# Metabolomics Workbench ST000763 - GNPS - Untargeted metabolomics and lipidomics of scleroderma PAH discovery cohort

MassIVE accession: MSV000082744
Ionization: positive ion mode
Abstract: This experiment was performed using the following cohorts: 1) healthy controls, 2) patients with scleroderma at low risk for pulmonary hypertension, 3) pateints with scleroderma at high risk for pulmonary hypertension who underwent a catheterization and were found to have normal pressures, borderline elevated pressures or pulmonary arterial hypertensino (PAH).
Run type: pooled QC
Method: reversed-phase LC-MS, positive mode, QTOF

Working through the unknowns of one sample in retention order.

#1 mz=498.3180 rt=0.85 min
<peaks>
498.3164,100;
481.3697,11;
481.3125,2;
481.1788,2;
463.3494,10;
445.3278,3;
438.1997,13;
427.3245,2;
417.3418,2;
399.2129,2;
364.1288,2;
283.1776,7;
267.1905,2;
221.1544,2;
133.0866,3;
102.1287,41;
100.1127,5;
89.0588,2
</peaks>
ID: Low-mass fragments fit 133.0866 C6H13O3+, 102.1287 C6H16N+, 100.1127 C6H14N+.

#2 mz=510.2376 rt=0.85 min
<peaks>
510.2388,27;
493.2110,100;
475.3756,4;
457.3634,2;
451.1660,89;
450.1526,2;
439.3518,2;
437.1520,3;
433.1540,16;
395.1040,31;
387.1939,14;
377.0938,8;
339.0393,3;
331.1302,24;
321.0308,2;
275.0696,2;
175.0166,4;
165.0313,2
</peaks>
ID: Likely formula C22H38O8P2 ([M+NH4]+, ion C22H42NO8P2+).
Peak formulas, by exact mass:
m/z 395.1040 C15H25O8P2+
m/z 433.1540 C19H31O7P2+ (C3H11NO lost)
m/z 451.1660 C19H33O8P2+ (C3H9N lost)
m/z 493.2110 C22H39O8P2+ (NH3 lost)
m/z 510.2388 C22H42NO8P2+ (precursor)

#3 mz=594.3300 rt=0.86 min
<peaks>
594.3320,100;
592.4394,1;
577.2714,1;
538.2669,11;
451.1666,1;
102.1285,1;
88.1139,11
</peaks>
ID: Precursor loses C4H8 to 538.2669. Low-mass fragments fit 102.1285 C6H16N+.

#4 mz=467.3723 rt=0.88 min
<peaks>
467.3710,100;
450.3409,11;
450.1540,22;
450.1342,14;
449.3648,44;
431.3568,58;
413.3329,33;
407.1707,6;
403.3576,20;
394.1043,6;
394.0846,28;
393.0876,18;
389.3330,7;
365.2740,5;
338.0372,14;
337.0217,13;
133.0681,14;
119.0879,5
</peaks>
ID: Tentative composition C28H51O5+. A better scan would help confirm this.

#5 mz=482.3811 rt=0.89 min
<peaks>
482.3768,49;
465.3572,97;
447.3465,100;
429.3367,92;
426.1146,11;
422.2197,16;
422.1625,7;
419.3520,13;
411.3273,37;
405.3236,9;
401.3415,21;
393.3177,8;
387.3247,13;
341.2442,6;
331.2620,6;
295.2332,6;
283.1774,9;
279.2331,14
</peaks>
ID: Likely formula C28H48O5 ([M+NH4]+, ion C28H52NO5+).
Peak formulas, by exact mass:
m/z 279.2331 C18H31O2+
m/z 387.3247 C26H43O2+ (C2H9NO3 lost)
m/z 393.3177 C28H41O+ (H11NO4 lost)
m/z 401.3415 C27H45O2+ (CH7NO3 lost)
m/z 411.3273 C28H43O2+ (H9NO3 lost)
m/z 419.3520 C27H47O3+ (CH5NO2 lost)
m/z 429.3367 C28H45O3+ (2 H2O + NH3 lost)
m/z 447.3465 C28H47O4+ (H2O + NH3 lost)
m/z 465.3572 C28H49O5+ (NH3 lost)

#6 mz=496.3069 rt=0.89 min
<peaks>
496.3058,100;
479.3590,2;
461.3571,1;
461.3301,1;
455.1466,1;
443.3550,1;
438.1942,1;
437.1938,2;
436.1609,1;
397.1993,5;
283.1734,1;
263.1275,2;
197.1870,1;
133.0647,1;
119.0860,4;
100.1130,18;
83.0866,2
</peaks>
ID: Low-mass fragments fit 119.0860 C9H11+, 100.1130 C6H14N+. Tentative formulas, best first: C30H42NO5+ (score 0.40, explains 47%).

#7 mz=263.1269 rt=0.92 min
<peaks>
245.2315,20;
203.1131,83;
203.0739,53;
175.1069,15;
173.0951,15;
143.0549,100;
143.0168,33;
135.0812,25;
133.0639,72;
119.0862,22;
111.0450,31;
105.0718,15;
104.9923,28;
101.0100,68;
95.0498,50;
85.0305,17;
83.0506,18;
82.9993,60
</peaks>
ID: Low-mass fragments fit 135.0812 C9H11O+, 119.0862 C9H11+, 111.0450 C6H7O2+, 95.0498 C6H7O+.

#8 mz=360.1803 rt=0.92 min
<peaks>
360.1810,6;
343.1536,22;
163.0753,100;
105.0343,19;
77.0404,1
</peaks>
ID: [M+NH4]+ of C20H22O5; a weak lead is Di(propylene glycol) dibenzoate, CC(COCC(C)OC(=O)c1ccccc1)OC(=O)c1ccccc1 or something close to it.
Chance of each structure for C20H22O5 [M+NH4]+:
Di(propylene glycol) dibenzoate, CC(COCC(C)OC(=O)c1ccccc1)OC(=O)c1ccccc1 (0.40)
3-(3-benzoyloxypropoxy)propyl benzoate, O=C(OCCCOCCCOC(=O)c1ccccc1)c1ccccc1 (0.08)
2-(2-benzoyloxypropoxy)propyl benzoate, CC(COC(=O)c1ccccc1)OCC(C)OC(=O)c1ccccc1 (0.04)
2-(1-benzoyloxypropan-2-yloxy)propyl benzoate, CC(COC(=O)c1ccccc1)OC(C)COC(=O)c1ccccc1 (0.03)
none of these (0.45)
Peak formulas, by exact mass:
m/z 105.0343 C7H5O+
m/z 163.0753 C10H11O2+
m/z 343.1536 C20H23O5+ (NH3 lost)
m/z 360.1810 C20H26NO5+ (precursor)

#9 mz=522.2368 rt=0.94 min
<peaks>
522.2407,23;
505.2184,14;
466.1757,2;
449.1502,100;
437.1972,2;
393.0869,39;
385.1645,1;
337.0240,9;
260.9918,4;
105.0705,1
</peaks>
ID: Tentative formulas, best first: C23H40NO10S+ (score 0.59, explains 88%). If C23H40NO10S+: main product ions: 449.1502 C19H29O10S+, 393.0869 C15H21O10S+, 337.0240 C11H13O10S+, 260.9918 C5H9O10S+.

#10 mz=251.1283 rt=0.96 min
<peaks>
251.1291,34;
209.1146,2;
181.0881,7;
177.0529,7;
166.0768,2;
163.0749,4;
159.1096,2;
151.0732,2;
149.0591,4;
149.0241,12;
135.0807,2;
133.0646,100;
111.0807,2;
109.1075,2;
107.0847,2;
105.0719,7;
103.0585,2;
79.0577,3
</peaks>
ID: Likely formula C14H18O4 ([M+H]+, ion C14H19O4+).
Peak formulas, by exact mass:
m/z 133.0646 C9H9O+
m/z 149.0241 C8H5O3+
m/z 251.1291 C14H19O4+ (precursor)

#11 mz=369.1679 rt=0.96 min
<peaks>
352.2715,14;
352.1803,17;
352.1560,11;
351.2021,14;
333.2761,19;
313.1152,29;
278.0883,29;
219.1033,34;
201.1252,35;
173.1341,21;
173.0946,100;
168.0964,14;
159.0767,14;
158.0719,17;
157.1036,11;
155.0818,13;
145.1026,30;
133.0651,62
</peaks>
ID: Composition C20H26NaO5+; not identified further.

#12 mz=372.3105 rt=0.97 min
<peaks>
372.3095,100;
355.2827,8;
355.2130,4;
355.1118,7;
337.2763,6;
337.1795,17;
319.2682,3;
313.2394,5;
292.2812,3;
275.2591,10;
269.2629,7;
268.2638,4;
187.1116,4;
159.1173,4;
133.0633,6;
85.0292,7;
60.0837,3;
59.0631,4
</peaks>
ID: Tentative composition C21H42NO4+.

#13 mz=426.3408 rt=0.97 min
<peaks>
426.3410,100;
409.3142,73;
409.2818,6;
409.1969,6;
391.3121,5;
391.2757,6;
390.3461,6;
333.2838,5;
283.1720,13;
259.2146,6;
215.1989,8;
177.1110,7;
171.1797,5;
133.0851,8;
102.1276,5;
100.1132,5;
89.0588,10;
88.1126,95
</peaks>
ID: Tentative composition C21H48NO7+. A better scan would help confirm this.
Peak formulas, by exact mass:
m/z 89.0588 C4H9O2+
m/z 133.0851 C6H13O3+
m/z 409.3142 C21H45O7+ (NH3 lost)
m/z 426.3410 C21H48NO7+ (precursor)

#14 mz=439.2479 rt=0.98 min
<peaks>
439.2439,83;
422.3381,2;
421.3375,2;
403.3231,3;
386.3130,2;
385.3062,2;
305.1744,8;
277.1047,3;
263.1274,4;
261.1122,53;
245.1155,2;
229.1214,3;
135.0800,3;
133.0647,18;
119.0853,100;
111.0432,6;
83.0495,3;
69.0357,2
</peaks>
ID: Tentative formulas, best first: C27H35O5+ (score 0.71, explains 72%). If C27H35O5+: assigned ions: 305.1744 C18H25O4+, 263.1274 C15H19O4+, 261.1122 C15H17O4+, 133.0647 C9H9O+, 119.0853 C9H11+, 111.0432 C6H7O2+.

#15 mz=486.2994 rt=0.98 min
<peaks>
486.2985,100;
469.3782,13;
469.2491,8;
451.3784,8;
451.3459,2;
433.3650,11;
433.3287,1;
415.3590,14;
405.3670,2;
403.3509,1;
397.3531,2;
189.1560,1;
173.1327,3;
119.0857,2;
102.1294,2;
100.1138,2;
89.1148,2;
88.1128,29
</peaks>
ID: Low-mass fragments fit 173.1327 C13H17+, 119.0857 C9H11+, 88.1128 C5H14N+.
